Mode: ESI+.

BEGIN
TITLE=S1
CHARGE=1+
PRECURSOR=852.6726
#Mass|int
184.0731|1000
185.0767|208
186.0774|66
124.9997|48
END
Probably PC O-42:5, C50H92NO7P, as [M+H]+. The selected precursor is its M+2 isotope peak. (p = 0.75). It comes off at 22.9 min.

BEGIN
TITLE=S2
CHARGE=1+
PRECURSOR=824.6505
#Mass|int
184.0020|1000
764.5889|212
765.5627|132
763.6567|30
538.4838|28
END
Best ion formula, uncertain: C48H91NO7P+. Likely class: Glycerophospholipids. (p = 0.84). It comes off at 22.9 min.

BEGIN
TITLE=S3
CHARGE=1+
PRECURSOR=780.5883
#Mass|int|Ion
420.2535|1000|C27H34NO3+
361.2069|238|
762.5299|116|
639.5046|26|
END
Tentatively the lipid PE 40:3 (C45H84NO8P, [M+H-H2O]+). This scan alone may not settle the call. (p = 0.59). It comes off at 23.0 min.

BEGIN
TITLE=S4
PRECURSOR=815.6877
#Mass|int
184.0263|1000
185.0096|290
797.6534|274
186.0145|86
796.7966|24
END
Best ion formula, uncertain: C47H94N2O6P+. The selected precursor is its M+2 isotope peak. It comes off at 23.1 min.

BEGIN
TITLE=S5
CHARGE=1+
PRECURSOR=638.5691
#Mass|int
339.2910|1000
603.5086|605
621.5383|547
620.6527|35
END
Composition C39H76NO5+; not identified further. This scan alone may not settle the call. It comes off at 23.3 min.

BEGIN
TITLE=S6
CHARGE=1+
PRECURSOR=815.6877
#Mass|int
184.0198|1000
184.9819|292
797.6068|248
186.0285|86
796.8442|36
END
Best ion formula, uncertain: C47H94N2O6P+. The selected precursor is its M+2 isotope peak. It comes off at 23.4 min.

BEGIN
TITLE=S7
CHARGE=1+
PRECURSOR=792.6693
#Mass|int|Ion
612.5656|1000|
264.2249|534|
630.5441|278|C40H72NO4+ (C8H18O3 lost)
614.5718|148|
667.6030|65|C45H79O3+ (C3H11NO4 lost)
600.5900|37|
668.5764|21|
END
Probably HexCer 42:2;O2, C48H91NO8, as [M+H-H2O]+. This scan alone may not settle the call. (p = 0.74). It comes off at 23.5 min.

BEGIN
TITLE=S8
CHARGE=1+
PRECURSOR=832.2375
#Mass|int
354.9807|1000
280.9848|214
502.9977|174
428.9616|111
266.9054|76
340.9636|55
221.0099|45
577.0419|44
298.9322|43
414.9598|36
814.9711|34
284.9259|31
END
Reads as siloxane background ion. This scan alone may not settle the call. (p = 0.93). It comes off at 23.5 min.

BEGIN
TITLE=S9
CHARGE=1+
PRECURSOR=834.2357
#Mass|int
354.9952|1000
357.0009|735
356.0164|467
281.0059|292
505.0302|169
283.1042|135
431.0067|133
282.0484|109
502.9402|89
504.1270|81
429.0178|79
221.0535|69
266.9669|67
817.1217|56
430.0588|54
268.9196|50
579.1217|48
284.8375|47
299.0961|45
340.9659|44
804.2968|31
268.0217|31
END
Reads as siloxane background ion. This scan alone may not settle the call. (p = 0.93). It comes off at 23.5 min.

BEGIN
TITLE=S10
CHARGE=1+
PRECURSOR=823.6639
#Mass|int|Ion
640.6007|1000|
764.5928|479|C43H84NNaO6P+ (C3H9N lost)
641.6037|337|
765.5965|170|
146.9818|151|C2H5NaO4P+
823.6667|43|precursor
618.6191|28|
600.6084|24|
END
C46H93N2NaO6P+; most likely C46H93N2O6P as [M+Na]+. No structure assigned. Likely class: Sphingolipids. (p = 0.90). It comes off at 23.7 min.

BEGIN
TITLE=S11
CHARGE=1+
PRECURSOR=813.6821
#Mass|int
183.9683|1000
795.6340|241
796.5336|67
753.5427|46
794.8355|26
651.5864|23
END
Best ion formula, uncertain: C47H94N2O6P+. This scan alone may not settle the call. It comes off at 23.9 min.

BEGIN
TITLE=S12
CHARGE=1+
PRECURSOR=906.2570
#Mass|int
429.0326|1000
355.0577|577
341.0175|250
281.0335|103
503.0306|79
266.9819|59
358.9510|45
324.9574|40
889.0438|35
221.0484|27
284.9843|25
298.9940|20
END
Reads as siloxane background ion. This scan alone may not settle the call. (p = 0.93). It comes off at 24.0 min.

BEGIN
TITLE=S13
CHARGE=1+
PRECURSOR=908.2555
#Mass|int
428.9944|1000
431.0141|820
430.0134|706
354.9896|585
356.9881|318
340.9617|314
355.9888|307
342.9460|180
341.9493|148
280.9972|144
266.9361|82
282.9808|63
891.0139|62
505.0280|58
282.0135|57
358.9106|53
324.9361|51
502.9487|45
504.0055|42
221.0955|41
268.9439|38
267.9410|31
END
Reads as siloxane background ion. This scan alone may not settle the call. (p = 0.93). It comes off at 24.0 min.

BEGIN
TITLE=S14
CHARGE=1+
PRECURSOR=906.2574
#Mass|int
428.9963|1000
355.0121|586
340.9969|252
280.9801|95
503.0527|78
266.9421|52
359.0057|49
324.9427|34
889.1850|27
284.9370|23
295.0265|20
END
Reads as siloxane background ion. This scan alone may not settle the call. (p = 0.93). It comes off at 24.1 min.

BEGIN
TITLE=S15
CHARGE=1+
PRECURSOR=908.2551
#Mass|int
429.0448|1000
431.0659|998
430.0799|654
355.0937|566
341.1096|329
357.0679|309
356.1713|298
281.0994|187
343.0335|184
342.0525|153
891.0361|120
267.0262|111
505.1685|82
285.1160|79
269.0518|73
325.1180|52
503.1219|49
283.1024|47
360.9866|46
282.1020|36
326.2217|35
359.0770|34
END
Reads as siloxane background ion. This scan alone may not settle the call. (p = 0.93). It comes off at 24.1 min.

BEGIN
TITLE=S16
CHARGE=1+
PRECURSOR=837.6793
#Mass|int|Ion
654.6149|1000|
778.6075|478|C44H86NNaO6P+ (C3H9N lost)
146.9816|103|C2H5NaO4P+
837.6818|50|precursor
632.6335|23|
614.6233|22|
END
Probably SM 42:1;O2, C47H95N2O6P, as [M+Na]+. (p = 0.83). It comes off at 24.3 min.

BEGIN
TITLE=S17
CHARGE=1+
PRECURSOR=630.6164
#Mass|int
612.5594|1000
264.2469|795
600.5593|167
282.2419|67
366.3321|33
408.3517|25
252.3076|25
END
Reads as inorganic or metal-containing ion. (p = 0.80). It comes off at 24.4 min.

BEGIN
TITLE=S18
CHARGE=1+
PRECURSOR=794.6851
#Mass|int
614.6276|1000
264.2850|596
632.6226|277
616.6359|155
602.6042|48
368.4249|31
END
Best ion formula, uncertain: C48H92NO7+. It comes off at 24.4 min.

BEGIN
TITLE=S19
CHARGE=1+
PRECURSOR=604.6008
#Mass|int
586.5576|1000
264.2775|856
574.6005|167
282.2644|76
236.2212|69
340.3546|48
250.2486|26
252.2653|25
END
Composition C40H78NO2+; not identified further. This scan alone may not settle the call. Much of the strong signal is not assigned to this ion. It comes off at 24.4 min.

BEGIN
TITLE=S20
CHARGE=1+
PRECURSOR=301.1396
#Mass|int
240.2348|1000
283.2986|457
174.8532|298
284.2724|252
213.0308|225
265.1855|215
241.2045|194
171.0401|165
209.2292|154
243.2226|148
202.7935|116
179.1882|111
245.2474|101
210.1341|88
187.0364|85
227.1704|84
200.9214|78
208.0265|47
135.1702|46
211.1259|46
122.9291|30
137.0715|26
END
Composition C16H22NaO4+; not identified further. This ion alone may not settle the call. It comes off at 24.5 min.

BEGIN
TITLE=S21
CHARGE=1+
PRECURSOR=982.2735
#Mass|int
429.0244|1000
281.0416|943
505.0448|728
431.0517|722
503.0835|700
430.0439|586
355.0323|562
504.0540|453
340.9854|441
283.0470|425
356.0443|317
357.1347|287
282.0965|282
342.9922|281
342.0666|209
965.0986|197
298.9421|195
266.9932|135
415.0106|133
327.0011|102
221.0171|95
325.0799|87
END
Reads as siloxane background ion. This scan alone may not settle the call. (p = 0.93). It comes off at 24.5 min.

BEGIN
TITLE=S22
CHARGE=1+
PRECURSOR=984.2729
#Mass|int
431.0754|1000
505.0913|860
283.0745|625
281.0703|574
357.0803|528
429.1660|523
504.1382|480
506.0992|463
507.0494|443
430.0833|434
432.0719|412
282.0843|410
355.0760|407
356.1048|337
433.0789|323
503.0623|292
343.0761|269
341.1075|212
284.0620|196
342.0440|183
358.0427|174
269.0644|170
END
Reads as siloxane background ion. This scan alone may not settle the call. (p = 0.93). It comes off at 24.5 min.

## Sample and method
Organism: Homo sapiens
MS platform: LTQ Velos ETD
Sample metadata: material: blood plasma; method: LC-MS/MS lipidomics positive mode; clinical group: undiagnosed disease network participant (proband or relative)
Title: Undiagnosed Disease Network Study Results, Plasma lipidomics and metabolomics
